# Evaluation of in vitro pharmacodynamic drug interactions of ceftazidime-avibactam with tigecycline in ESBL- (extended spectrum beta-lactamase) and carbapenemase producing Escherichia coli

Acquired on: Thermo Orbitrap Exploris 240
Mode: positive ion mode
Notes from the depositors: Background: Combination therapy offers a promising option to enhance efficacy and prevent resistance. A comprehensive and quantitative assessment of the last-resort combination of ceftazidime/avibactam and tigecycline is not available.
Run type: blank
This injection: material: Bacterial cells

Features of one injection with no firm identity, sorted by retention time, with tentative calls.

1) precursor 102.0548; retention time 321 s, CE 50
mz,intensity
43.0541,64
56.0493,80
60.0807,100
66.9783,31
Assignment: C4H8NO2+; most likely C4H7NO2 as [M+H]+. No structure assigned. The spectrum may be mixed.
Peak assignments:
  56.0493: C3H6N+ (CH2O2 lost)
  43.0541: C3H7+ (CHNO2 lost)

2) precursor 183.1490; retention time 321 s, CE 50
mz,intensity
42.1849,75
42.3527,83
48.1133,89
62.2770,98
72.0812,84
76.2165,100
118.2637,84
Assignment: Ion formula C10H19N2O+; adduct and structure open. May be an in-source fragment. Much of the strong signal is not assigned to this ion. The spectrum may be mixed.

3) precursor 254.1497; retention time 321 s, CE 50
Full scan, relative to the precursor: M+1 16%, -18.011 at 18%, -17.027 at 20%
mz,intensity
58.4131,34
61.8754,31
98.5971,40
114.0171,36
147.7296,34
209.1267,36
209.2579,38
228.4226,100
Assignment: Ion formula C12H20N3O3+; adduct and structure open. A better scan would help confirm this. Much of the strong signal is not assigned to this ion.
